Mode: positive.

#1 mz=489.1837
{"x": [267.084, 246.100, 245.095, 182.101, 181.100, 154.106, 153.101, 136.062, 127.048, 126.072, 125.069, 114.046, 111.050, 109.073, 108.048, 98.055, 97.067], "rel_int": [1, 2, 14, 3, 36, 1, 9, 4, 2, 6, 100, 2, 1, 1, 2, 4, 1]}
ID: Ion formula probably C20H33N4O6S2+. It comes off at 222 s.

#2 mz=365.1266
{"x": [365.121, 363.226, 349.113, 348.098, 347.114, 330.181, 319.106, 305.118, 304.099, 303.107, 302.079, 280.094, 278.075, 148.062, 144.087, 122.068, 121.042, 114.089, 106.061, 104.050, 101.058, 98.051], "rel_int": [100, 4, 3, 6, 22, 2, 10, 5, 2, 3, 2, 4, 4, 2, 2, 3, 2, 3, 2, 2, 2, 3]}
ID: Fragments with one fitting formula: 104.050 C7H6N+. Tentative formulas, best first: C19H17N4O4+, score 0.18. It comes off at 205 s.

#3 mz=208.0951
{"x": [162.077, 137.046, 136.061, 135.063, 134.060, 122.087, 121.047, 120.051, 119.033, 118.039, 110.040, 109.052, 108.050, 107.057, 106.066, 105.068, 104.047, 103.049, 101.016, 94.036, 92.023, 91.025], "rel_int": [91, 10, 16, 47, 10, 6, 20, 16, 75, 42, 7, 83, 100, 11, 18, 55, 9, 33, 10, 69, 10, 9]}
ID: No confident match or formula. It comes off at 202 s.

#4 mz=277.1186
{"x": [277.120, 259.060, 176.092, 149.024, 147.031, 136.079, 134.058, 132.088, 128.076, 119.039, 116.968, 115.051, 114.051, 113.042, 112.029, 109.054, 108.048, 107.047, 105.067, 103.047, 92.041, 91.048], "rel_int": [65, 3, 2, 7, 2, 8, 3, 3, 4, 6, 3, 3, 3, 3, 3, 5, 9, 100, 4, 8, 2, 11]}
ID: Ion formula C14H17N2O4+; adduct and structure open. A better scan would help confirm this. Some main peaks are unassigned, so the spectrum may be mixed. It comes off at 257 s.

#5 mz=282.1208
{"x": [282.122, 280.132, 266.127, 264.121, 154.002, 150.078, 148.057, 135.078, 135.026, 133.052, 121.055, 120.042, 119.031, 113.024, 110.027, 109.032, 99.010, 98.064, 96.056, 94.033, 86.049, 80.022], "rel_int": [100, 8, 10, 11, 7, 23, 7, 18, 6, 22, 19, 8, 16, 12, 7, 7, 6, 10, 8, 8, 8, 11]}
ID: Ion formula probably C11H16N5O4+. A better scan would help confirm this. It comes off at 213 s.

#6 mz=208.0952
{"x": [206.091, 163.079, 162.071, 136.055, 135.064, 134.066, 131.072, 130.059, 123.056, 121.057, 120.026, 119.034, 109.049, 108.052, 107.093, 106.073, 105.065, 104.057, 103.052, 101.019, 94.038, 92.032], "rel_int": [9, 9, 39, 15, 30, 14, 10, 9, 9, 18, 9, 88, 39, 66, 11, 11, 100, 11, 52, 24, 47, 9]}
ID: Not annotated. It comes off at 194 s.

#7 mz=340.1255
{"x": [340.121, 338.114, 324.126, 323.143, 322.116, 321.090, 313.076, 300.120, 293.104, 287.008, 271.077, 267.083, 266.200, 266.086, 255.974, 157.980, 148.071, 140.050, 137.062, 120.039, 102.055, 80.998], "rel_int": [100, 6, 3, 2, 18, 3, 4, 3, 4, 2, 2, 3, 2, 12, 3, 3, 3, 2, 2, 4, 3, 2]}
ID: Losses from the precursor: H2O to 322.116. Fragments with one fitting formula: 102.055 C4H8NO2+. It comes off at 194 s.

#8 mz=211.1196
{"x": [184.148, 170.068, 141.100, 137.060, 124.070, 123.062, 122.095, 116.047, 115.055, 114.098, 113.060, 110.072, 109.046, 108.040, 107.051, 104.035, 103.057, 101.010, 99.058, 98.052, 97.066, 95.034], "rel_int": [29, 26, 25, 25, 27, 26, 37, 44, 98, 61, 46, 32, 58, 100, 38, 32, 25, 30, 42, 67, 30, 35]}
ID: Fragments with one fitting formula: 115.055 C9H7+, 95.034 C3H3N4+. It comes off at 278 s.

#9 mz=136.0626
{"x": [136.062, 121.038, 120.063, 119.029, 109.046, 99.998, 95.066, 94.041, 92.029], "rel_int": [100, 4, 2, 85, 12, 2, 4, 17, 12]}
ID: Ion formula probably C5H6N5+. It comes off at 118 s.

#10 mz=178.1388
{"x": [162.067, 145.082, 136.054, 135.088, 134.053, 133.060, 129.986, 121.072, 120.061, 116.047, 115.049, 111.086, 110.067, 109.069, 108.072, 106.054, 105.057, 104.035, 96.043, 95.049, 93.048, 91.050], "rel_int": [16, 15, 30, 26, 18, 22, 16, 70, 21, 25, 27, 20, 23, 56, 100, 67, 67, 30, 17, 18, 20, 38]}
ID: Unknown. It comes off at 277 s.

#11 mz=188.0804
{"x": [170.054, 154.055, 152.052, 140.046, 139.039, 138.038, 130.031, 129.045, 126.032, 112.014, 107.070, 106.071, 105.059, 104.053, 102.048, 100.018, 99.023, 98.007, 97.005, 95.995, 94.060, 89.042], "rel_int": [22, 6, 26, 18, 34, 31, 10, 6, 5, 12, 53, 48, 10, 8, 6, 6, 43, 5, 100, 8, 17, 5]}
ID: Fragments with one fitting formula: 129.045 C8H5N2+, 107.070 C4H11O3+. It comes off at 283 s.

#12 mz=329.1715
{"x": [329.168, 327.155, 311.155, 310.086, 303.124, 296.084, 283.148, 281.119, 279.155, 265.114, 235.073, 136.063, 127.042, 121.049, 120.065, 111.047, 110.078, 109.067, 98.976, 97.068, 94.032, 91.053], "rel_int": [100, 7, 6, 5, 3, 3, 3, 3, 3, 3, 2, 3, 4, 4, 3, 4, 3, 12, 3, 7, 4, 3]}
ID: Fragments with one fitting formula: 120.065 C4H10NO3+. It comes off at 223 s.

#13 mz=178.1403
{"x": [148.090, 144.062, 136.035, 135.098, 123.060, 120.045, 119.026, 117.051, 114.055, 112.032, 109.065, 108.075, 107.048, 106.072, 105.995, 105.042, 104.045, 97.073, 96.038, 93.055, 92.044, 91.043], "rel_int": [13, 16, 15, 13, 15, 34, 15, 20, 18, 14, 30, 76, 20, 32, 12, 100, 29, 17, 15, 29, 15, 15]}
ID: Unassigned. It comes off at 271 s.

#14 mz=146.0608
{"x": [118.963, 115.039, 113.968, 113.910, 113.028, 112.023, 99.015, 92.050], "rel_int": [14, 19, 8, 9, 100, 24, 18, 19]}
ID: Fragments with one fitting formula: 92.050 C6H6N+. It comes off at 280 s.

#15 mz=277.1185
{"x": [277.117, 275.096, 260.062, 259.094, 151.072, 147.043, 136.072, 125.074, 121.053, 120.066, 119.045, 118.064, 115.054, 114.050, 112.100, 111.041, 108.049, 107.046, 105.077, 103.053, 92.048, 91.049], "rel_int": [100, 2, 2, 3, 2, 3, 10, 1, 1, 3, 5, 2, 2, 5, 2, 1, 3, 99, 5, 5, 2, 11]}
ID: [M+H]+ of C14H16N2O4; a weak lead is cyclo(3-Hydroxy-Pro-Tyr), O=C1NC(Cc2ccc(O)cc2)C(=O)N2CC(O)CC12 or something close to it. It comes off at 260 s.
Candidates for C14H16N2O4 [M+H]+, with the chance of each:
  43% cyclo(3-Hydroxy-Pro-Tyr), O=C1NC(Cc2ccc(O)cc2)C(=O)N2CC(O)CC12
  57% not listed
Peak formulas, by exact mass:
  103.053 C8H7+
  107.046 C2H7N2O3+
  119.045 C3H7N2O3+
  277.117 C14H17N2O4+ precursor

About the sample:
Species: Niallia circulans
Mass spectrometer: micrOTOF-Q II
Preparation in this study: Cultivation in A1 liquid medium, ethyl acetate extraction, LC-MS on micrOTOF-Q II.
Medium: A1 liquid medium
Material: culture extract
Extract: ethyl acetate
Study: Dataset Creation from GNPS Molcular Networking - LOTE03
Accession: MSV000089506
